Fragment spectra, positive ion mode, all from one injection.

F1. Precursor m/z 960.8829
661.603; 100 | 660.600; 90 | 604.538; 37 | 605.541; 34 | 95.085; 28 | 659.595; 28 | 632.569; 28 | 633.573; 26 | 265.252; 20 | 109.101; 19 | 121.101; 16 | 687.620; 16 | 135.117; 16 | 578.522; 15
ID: Ion formula C61H116NO6+; adduct and structure open. What was isolated is the M+2 isotope of that ion. Eluted at 72.5 min.

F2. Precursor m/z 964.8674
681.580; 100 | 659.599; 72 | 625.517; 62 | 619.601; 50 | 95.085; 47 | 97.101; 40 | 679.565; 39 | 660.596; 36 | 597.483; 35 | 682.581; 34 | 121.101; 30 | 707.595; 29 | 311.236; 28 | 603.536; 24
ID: Best ion formula, uncertain: C63H114NO5+. (p = 0.80). Eluted at 72.6 min.
Fragment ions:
  95.085 C7H11+
  97.101 C7H13+
  121.101 C9H13+
  311.236 C22H31O+
  603.536 C39H71O4+
  619.601 C41H79O3+
  625.517 C41H69O4+
  679.565 C45H75O4+
  681.580 C45H77O4+
  707.595 C47H79O4+

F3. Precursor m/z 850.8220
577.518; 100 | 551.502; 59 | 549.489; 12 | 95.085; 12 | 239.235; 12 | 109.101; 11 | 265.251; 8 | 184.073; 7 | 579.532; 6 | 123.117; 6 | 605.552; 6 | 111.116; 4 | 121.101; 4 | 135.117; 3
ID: Best ion formula, uncertain: C54H108NO5+. This scan alone may not settle the call. Much of the strong signal is not assigned to this ion. Eluted at 72.6 min.

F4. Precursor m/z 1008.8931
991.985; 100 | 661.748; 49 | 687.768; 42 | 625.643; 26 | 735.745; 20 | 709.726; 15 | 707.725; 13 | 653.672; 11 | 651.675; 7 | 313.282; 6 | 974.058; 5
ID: Best ion formula, uncertain: C65H118NO6+. This scan alone may not settle the call. Eluted at 72.5 min.

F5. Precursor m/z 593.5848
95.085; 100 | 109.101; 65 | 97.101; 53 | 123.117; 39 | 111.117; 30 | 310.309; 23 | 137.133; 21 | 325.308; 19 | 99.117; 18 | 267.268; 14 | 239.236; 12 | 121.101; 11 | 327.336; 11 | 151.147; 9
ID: Ranked ion formulas (unconfirmed): C39H77O3+ (score 0.77, explains 83%). Top candidate: [M+H]+ of C39H76O3. If C39H77O3+: peaks explained: 267.268 C18H35O+, 239.236 C16H31O+, 151.147 C11H19+, 137.133 C10H17+, 123.117 C9H15+, 121.101 C9H13+, 111.117 C8H15+, 109.101 C8H13+, 99.117 C7H15+, 97.101 C7H13+, 95.085 C7H11+. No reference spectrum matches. Eluted at 72.7 min.

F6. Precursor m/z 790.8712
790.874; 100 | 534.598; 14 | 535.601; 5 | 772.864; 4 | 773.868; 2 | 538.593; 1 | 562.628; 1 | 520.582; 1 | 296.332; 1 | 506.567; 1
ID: [M+H]+ of C54H111NO; a weak lead is N,N-dioctadecyloctadecan-1-amine oxide, CCCCCCCCCCCCCCCCCC[N+]([O-])(CCCCCCCCCCCCCCCCCC)CCCCCCCCCCCCCCCCCC or something close to it. (p = 0.60). Eluted at 72.6 min.
Fragment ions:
  296.332 C20H42N+
  506.567 C35H72N+
  520.582 C36H74N+
  534.598 C37H76N+
  538.593 C36H76NO+
  562.628 C39H80N+
  772.864 C54H110N+ (loss of H2O)
  790.874 C54H112NO+ (precursor)
Candidates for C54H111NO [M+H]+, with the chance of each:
  N,N-dioctadecyloctadecan-1-amine oxide, CCCCCCCCCCCCCCCCCC[N+]([O-])(CCCCCCCCCCCCCCCCCC)CCCCCCCCCCCCCCCCCC 0.60
  other 0.40

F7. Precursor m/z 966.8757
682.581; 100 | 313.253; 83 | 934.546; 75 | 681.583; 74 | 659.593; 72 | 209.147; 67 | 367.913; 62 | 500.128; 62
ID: Best ion formula, uncertain: C63H114NO5+. What was isolated is the M+2 isotope of that ion. Eluted at 72.7 min.

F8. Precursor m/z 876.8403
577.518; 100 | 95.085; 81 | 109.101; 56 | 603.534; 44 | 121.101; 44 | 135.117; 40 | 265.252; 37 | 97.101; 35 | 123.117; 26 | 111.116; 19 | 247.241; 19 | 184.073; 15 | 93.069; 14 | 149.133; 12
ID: Fragments with one fitting formula: 149.133 C11H17+, 135.117 C10H15+, 123.117 C9H15+, 121.101 C9H13+, 111.116 C8H15+, 109.101 C8H13+, 97.101 C7H13+, 95.085 C7H11+. No formula scored well. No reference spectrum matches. Eluted at 72.7 min.

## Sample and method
Organism or sample type: Homo sapiens
Instrument: LTQ Orbitrap Velos
Study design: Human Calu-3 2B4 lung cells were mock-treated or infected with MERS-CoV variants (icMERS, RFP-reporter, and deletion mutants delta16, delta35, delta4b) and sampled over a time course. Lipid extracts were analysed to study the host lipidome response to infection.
Treatment: mock infection
Material: Calu-3 2B4 cells
Method: lipidomics, positive mode
Time: 0 hours
Data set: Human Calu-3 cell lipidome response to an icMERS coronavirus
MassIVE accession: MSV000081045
